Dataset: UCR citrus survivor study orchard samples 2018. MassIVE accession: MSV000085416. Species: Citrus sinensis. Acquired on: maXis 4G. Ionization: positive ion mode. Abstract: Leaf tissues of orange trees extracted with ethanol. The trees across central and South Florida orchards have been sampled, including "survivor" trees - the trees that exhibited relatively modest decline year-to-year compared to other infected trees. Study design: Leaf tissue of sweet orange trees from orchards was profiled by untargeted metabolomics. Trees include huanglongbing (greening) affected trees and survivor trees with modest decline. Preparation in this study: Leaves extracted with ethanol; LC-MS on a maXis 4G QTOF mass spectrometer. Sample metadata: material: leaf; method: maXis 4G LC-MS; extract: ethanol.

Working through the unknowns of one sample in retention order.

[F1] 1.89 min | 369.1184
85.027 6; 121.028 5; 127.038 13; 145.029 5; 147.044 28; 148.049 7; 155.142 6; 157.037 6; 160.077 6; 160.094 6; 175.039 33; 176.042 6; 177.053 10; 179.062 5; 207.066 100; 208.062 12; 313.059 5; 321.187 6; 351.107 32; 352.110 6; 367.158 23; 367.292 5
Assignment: Ion formula C17H21O9+; adduct and structure open. A better scan would help confirm this.

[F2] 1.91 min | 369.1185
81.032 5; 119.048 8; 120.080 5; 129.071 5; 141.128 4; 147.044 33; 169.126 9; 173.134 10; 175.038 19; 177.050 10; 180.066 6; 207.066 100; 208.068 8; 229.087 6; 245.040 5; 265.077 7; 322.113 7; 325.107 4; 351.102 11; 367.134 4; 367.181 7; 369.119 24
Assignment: Likely formula C17H20O9 ([M+H]+, ion C17H21O9+).

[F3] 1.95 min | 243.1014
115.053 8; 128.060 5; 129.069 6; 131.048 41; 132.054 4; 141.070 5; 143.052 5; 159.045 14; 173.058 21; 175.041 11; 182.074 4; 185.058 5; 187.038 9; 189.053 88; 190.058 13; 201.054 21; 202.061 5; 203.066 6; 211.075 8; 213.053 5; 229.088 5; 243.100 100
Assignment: Ion formula C15H15O3+; adduct and structure open. A better scan would help confirm this.

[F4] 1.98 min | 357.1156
91.053 1; 137.059 1 C8H9O2+; 177.052 1 C8H10NaO3+; 197.122 1; 201.057 2; 203.048 1; 208.068 1; 227.053 1 C8H12NaO6+; 229.086 1; 234.069 1; 271.047 1; 271.118 2; 287.040 1; 289.051 3 C9H14NaO9+; 305.084 1 C10H18NaO9+; 313.126 10 C13H22NaO7+; 314.129 1; 337.108 1; 342.230 1; 355.120 1; 355.170 1; 357.116 100 C14H22NaO9+ (precursor)
Assignment: Ion formula probably C14H22NaO9+. A better scan would help confirm this.

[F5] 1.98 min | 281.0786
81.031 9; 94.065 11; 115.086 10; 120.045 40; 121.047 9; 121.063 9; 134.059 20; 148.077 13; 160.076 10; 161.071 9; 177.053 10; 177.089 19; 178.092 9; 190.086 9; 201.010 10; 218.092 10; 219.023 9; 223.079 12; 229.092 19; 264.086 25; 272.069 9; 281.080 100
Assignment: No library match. Formula: undetermined. Low-mass fragments fit 115.086 C5H11N2O+, 94.065 C6H8N+.

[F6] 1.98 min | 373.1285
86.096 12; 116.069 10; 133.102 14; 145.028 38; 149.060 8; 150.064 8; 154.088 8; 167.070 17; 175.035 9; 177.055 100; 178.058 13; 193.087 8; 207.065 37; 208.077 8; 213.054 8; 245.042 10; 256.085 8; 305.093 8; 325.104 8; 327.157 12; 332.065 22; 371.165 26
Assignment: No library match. Formula: undetermined. Low-mass fragments fit 167.070 C9H11O3+, 86.096 C5H12N+.

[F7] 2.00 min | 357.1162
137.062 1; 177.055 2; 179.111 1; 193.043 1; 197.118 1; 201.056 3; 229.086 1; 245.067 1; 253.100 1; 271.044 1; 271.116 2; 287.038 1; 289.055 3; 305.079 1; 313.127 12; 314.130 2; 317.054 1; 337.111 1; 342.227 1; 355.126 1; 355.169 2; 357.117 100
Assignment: Ion formula probably C14H22NaO9+. A better scan would help confirm this.

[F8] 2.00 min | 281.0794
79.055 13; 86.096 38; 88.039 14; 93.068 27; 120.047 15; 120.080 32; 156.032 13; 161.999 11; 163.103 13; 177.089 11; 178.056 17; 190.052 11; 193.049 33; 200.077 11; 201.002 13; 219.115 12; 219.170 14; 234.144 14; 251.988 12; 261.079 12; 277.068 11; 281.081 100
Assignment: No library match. Formula: undetermined. Low-mass fragments fit 120.080 C8H10N+, 88.039 C3H6NO2+, 86.096 C5H12N+.
